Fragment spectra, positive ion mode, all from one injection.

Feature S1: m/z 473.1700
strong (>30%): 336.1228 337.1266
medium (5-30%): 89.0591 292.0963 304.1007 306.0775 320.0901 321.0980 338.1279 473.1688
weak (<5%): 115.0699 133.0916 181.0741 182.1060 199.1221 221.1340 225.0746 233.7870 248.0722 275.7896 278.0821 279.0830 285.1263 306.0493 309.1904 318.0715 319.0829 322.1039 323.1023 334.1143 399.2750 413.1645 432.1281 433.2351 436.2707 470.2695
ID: Best ion formula, uncertain: C27H25N2O6+. Estimated probability 0.80. It comes off at 3.7 min.
Possible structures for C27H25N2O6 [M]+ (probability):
- 0.14 COc1cc2c(cc1OC)-c1cc3ccc(OC)c(OCc4cccc([N+](=O)[O-])c4)c3c[n+]1CC2
- 0.14 COc1cc2c(cc1OC)-c1cc3ccc(OC)c(OCc4ccc([N+](=O)[O-])cc4)c3c[n+]1CC2
- 0.11 COc1cc2c(cc1OC)-c1cc3ccc(OC)c(OCc4ccccc4[N+](=O)[O-])c3c[n+]1CC2
- 0.61 not listed

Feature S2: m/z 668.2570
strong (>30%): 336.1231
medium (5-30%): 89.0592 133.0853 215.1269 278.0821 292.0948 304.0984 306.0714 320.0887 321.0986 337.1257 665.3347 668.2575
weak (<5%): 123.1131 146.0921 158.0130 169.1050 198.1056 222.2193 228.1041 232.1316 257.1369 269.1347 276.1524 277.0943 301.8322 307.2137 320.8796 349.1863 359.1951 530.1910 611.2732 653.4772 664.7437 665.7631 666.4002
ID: Small ions: 133.0853 C6H13O3+, 89.0592 C4H9O2+. No formula scored well. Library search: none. It comes off at 4.0 min.

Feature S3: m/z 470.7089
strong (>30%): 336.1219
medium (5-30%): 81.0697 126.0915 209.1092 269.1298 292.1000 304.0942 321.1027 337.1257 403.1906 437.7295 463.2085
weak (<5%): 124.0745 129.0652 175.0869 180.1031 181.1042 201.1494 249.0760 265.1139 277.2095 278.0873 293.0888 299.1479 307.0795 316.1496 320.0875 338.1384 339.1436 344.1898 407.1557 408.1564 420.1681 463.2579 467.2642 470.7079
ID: Small ions: 126.0915 C7H12NO+, 81.0697 C6H9+. No formula scored well. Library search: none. It comes off at 4.5 min.

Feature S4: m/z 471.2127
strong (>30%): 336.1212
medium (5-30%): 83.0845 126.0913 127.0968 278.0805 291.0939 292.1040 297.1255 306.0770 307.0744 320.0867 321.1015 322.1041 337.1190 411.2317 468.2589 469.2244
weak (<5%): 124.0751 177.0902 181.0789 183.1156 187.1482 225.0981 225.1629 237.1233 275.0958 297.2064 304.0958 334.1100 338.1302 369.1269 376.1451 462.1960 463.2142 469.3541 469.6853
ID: Best ion formula, uncertain: C25H31N2O7+. Estimated probability 0.82. It comes off at 4.6 min.

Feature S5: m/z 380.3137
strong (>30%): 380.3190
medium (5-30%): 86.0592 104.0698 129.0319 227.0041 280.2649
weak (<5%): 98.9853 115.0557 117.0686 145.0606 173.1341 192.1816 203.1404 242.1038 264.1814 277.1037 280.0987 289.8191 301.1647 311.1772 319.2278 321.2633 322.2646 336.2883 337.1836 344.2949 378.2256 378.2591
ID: Small ions: 145.0606 C5H9N2O3+, 104.0698 C4H10NO2+. No formula scored well. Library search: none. It comes off at 5.3 min.

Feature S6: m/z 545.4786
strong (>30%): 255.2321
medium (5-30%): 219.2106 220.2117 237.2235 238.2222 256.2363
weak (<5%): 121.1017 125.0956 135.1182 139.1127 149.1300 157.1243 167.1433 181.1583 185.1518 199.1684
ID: Candidate ion formulas, none certain: C32H65O6+ (43% of fragment height). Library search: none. It comes off at 5.8 min.

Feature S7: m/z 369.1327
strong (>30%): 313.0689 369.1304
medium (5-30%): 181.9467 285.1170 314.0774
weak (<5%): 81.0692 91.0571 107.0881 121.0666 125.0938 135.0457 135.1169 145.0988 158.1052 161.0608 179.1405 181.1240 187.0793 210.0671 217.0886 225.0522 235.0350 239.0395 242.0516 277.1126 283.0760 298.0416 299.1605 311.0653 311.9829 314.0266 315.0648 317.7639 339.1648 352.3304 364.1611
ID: Mass differences fit C4H8 to 313.0689. Ion C21H21O6+, likely [M+H]+ of C21H20O6; structure open. Estimated probability 0.83. It comes off at 6.0 min.

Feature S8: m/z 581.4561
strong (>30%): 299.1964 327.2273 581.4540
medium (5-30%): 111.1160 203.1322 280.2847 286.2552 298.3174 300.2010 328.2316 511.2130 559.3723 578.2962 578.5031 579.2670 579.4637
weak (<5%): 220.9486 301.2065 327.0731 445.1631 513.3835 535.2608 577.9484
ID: Best ion formula, uncertain: C38H61O4+. Some main peaks are unassigned, so the spectrum may be mixed. It comes off at 10.2 min.

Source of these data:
Species: Homo sapiens
MS platform: maXis
Study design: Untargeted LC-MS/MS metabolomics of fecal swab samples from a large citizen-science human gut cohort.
Clinical group: healthy
Material: feces
Extract: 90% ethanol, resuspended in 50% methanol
Title: AmericanGut3K dataset
Tags: Fecal
